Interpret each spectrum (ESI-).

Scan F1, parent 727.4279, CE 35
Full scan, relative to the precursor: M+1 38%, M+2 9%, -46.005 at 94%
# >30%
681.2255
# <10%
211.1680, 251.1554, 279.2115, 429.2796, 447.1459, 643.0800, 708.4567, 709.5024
Best ion formula, uncertain: C38H63O13-. Another ion of the same compound would help confirm this. Some main peaks are unassigned, so the spectrum may be mixed. tR 99.8 min.

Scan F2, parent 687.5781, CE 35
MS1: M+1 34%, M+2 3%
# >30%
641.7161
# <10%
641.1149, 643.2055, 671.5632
Reads as inorganic or metal-containing ion. This scan alone may not settle the call. Confidence 0.78. tR 103.5 min.

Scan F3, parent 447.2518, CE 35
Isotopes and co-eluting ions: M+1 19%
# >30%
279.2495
Best ion formula, uncertain: C22H40O7P-. This scan alone may not settle the call. Some main peaks are unassigned, so the spectrum may be mixed. tR 100.3 min.

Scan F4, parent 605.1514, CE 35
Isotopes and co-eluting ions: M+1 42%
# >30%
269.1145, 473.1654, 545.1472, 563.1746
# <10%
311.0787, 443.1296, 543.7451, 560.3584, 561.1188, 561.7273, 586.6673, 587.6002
The ion is C28H29O15-. This scan alone may not settle the call. Some main peaks are unassigned, so the spectrum may be mixed. tR 101.0 min.

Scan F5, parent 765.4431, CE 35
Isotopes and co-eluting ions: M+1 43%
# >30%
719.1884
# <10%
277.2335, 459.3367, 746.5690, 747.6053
Best ion formula, uncertain: C41H65O13-. This scan alone may not settle the call. Some main peaks are unassigned, so the spectrum may be mixed. tR 100.9 min.

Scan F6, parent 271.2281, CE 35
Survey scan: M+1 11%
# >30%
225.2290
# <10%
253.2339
The ion is C16H31O3-. This scan alone may not settle the call. Some main peaks are unassigned, so the spectrum may be mixed. tR 101.2 min.

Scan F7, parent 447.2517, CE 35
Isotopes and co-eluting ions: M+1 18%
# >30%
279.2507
Best ion formula, uncertain: C22H40O7P-. This scan alone may not settle the call. Some main peaks are unassigned, so the spectrum may be mixed. tR 100.3 min.

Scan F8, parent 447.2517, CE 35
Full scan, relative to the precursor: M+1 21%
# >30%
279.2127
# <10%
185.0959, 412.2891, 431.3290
Best ion formula, uncertain: C22H40O7P-. This scan alone may not settle the call. Confidence 0.71. tR 100.4 min.
Chance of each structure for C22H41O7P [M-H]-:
  CCCCCC=CCC=CCCCCCCCC(=O)OCC(O)COP(=O)(O)OC (0.22)
  something else (0.78)

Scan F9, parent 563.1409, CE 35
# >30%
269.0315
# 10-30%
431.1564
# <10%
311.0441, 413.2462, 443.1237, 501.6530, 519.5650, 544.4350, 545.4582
Best ion formula, uncertain: C26H27O14-. This scan alone may not settle the call. Confidence 0.70. The spectrum may be mixed. tR 101.2 min.

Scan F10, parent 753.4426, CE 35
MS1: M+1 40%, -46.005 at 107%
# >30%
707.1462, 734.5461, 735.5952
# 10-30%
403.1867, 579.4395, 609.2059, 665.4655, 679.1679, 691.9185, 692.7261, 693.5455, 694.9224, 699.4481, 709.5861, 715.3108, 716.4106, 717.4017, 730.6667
Best ion formula, uncertain: C40H65O13-. This scan alone may not settle the call. Some main peaks are unassigned, so the spectrum may be mixed. tR 100.5 min.

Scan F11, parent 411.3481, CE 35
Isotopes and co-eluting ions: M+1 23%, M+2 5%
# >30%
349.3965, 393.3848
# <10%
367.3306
Best ion formula, uncertain: C25H47O4-. Some main peaks are unassigned, so the spectrum may be mixed. tR 103.1 min.

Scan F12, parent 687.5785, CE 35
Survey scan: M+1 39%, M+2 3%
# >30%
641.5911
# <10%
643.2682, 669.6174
Reads as inorganic or metal-containing ion. Confidence 0.65. tR 103.0 min.

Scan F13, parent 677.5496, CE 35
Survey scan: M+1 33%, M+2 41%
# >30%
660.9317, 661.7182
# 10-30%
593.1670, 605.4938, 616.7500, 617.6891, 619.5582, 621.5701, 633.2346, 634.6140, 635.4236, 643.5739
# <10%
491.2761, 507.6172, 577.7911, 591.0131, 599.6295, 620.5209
Reads as inorganic or metal-containing ion. Confidence 0.65. tR 102.5 min.

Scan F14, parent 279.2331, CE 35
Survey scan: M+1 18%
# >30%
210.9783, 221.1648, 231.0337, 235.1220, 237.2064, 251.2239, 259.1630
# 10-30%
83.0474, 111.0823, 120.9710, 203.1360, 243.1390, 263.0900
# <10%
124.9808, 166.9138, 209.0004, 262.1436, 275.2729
Best ion formula, uncertain: C18H31O2-. Some main peaks are unassigned, so the spectrum may be mixed. tR 100.1 min.

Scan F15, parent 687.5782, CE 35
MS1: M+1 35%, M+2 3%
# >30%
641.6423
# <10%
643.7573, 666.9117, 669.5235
Reads as inorganic or metal-containing ion. Confidence 0.65. tR 101.7 min.

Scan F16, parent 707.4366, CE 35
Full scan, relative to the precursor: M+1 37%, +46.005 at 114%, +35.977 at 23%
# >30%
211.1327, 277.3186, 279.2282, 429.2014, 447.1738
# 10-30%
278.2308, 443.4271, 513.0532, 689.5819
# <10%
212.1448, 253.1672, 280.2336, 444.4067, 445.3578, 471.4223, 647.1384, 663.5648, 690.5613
Best ion formula, uncertain: C39H63O11-. Another ion of the same compound would help confirm this. Some main peaks are unassigned, so the spectrum may be mixed. tR 100.6 min.

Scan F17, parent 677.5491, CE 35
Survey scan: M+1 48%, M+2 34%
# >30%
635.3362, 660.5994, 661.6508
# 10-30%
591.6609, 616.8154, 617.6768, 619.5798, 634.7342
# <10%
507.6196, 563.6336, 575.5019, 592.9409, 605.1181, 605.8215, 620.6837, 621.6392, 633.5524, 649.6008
Reads as inorganic or metal-containing ion. Confidence 0.65. tR 101.8 min.

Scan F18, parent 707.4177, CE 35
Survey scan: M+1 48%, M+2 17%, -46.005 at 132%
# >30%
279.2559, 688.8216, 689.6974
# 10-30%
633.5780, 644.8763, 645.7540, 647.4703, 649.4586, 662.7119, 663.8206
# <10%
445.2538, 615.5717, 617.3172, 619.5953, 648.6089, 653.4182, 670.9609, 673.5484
Best ion formula, uncertain: C42H59O9-. Another ion of the same compound would help confirm this. Some main peaks are unassigned, so the spectrum may be mixed. tR 103.7 min.

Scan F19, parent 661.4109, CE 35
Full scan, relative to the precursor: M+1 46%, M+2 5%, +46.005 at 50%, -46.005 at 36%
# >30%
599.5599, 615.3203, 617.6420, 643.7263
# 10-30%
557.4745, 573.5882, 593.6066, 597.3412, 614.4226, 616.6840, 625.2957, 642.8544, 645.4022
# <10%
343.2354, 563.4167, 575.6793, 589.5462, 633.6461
Best ion formula, uncertain: C41H57O7-. This scan alone may not settle the call. Some main peaks are unassigned, so the spectrum may be mixed. tR 103.6 min.

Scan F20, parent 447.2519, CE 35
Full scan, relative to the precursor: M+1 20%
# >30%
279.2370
Best ion formula, uncertain: C22H40O7P-. This scan alone may not settle the call. tR 102.1 min.

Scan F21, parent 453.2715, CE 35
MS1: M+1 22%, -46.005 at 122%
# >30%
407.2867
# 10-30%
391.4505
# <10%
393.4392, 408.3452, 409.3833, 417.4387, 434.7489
Tentative formulas, best first: C23H41N4OS2-, score 0.30. tR 101.3 min.

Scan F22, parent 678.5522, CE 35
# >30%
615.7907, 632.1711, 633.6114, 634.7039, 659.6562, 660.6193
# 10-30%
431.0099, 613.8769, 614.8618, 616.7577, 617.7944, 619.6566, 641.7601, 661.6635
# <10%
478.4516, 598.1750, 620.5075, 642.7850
Reads as inorganic or metal-containing ion. Confidence 0.65. The spectrum may be mixed. tR 101.0 min.

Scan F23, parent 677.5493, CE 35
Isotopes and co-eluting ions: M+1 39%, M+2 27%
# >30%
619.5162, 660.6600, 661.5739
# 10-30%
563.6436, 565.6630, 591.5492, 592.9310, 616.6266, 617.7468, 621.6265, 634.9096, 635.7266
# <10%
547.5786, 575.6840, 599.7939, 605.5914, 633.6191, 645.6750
Reads as inorganic or metal-containing ion. Confidence 0.65. tR 103.1 min.

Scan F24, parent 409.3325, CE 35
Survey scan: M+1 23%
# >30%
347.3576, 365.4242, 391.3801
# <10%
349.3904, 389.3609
Best ion formula, uncertain: C25H45O4-. This scan alone may not settle the call. Some main peaks are unassigned, so the spectrum may be mixed. tR 101.8 min.

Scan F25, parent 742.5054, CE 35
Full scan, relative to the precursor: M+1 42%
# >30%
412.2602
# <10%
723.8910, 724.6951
Tentative formulas, best first: C47H68NO6-, score 0.27. tR 101.9 min.

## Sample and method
Listed for the study as a whole: Petroselinum crispum, blank sample
Mass spectrometer: LTQ-FT (Thermo Fisher Scientific)
Run details: treatment: greenhouse grown; organism: Petroselinum crispum; tissue: shoot; cultivar: Paramount
Title: LC-MS analysis of parsley
